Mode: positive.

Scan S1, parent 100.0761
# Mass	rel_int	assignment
55.0185	2	C3H3O+
55.0549	20	C4H7+
57.0707	2	C4H9+
58.0292	2	C2H4NO+
58.0657	4	C3H8N+
59.0611	3
72.0449	2	C3H6NO+
72.0812	3	C4H10N+
82.0290	2
82.0655	4	C5H8N+
83.0132	5
83.0245	2
83.0497	4	C5H7O+
83.0860	17
100.0760	100	C5H10NO+ precursor
Best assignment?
Ion C5H10NO+, likely [M+H]+ of C5H9NO; structure open. Estimated probability 0.70. Retention 8.8 min.

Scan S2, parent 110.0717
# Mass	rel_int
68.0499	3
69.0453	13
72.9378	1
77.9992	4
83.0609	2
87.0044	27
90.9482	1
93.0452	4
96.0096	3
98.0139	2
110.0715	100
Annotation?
Best ion formula, uncertain: C5H8N3+. Retention 8.9 min.

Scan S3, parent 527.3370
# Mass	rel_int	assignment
91.0546	40	C7H7+
105.0701	17	C8H9+
133.1011	100	C10H13+
147.0805	5	C10H11O+
Identity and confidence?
Best ion formula, uncertain: C32H47O6+. Estimated probability 0.78. Retention 8.8 min.

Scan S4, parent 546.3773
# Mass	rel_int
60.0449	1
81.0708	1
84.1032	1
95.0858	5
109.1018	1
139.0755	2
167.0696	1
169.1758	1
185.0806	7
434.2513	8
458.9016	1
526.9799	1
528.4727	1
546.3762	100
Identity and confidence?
Low-mass fragments fit 109.1018 C8H13+, 95.0858 C7H11+, 81.0708 C6H9+, 60.0449 C2H6NO+. Retention 8.9 min.

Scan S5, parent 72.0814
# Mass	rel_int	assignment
55.0185	2
55.0549	33	C4H7+
56.0503	2	C3H6N+
57.0580	10
64.5975	1
69.2608	1
72.0813	100	C4H10N+ precursor
Annotation?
Best ion formula, uncertain: C4H10N+. Estimated probability 0.87. Retention 8.9 min.

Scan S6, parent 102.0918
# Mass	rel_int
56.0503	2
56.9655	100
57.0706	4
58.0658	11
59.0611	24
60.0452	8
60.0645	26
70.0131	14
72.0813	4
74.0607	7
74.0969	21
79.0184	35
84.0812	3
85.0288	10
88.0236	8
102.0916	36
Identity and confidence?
Composition C5H12NO+; not identified further. This scan alone may not settle the call. Some main peaks are unassigned, so the spectrum may be mixed. Retention 8.9 min.

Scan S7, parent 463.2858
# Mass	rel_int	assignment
257.1476	1
365.0795	1
390.6783	1
404.1988	2
418.2124	1
419.2232	14	C28H27N4+
433.2396	13	C29H29N4+
434.2467	8	C29H30N4+•
447.2516	2
448.2614	5	C30H32N4+•
463.2870	100	C31H35N4+ precursor
What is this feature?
Ion C31H35N4+, likely [M+H]+ of C31H34N4; structure open. Class: Tetrapyrroles and derivatives. Estimated probability 0.88. Retention 8.9 min.
Chance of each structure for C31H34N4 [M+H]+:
CCC1=Cc2cc3[nH]c(cc4nc(cc5[nH]c6c(c1n2)CCc6c5C)C(CC)=C4C)c(CC)c3C (0.06)
CCC1=C(C)c2cc3[nH]c4c(c5nc(cc6[nH]c(cc1n2)c(C)c6CC)C(C)=C5)CC(C)c4c3C (0.04)
CCC1=C(C)c2cc3nc(cc4[nH]c(c(CC)c4C)c4c5[nH]c(cc1n2)c(C)c5CC4)C(C)=C3C (in silico) (0.04)
none of these (0.86)

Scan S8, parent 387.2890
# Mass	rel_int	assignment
57.0704	4	C4H9+
69.0703	3
79.0546	3
81.0704	33	C6H9+
93.0702	14	C7H9+
95.0860	5	C7H11+
97.0647	8	C6H9O+
105.0701	3
105.8863	2
107.0856	15	C8H11+
109.1012	5	C8H13+
121.1013	33	C9H13+
123.1171	5	C9H15+
125.0600	10	C7H9O2+
125.0958	14	C8H13O+
135.1169	3
137.1323	14	C10H17+
139.1116	5	C9H15O+
149.0960	15	C10H13O+
153.0910	10	C9H13O2+
167.1068	26	C10H15O2+
177.0907	6	C11H13O2+
195.1015	30	C11H15O3+
249.1494	3
251.1638	87	C15H23O3+
331.2266	5	C21H31O3+
387.2887	100	C25H39O3+ precursor
What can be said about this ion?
Ion C25H39O3+, likely [M+H]+ of C25H38O3; structure open. Estimated probability 0.76. Retention 8.8 min.
Chance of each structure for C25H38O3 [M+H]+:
CC(C)CC(CC1=CCC2CC1C2(C)C)C1C(=O)C(C)(C)C(=O)C(C)(C)C1=O (0.11)
CC(C)CC1CC2(CC3CC(C2)C3(C)C)OC2=C1C(=O)C(C)(C)C(=O)C2(C)C (0.07)
C=CC1(CCC=C(C)C)CC(CC(C)C)C2=C(O1)C(C)(C)C(=O)C(C)(C)C2=O (0.06)
CC(C)=CCCC1=CCC2(C(=O)C(C)(C)C(=O)C(C)(C)C2=O)C(CC(C)C)C1 (0.04)
CC(C)CC1C2=C(OC3(C)C=CC(C(C)C)CC13)C(C)(C)C(=O)C(C)(C)C2=O (0.03)
none of these (0.69)

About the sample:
Acquired on: Q Exactive Plus
Preparation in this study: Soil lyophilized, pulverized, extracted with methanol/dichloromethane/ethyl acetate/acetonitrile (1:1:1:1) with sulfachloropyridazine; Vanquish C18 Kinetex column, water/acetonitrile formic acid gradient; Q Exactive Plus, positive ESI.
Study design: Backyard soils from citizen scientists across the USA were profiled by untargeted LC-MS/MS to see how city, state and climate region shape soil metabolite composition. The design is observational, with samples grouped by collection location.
State: CA
Setting: city: Ladera Ranch
Material: backyard soil
Extract: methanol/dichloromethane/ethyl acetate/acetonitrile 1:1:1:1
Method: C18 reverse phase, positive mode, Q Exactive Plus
Study: Universtiy of Oklahoma USA soils 2019
Tags: soil, citizen science
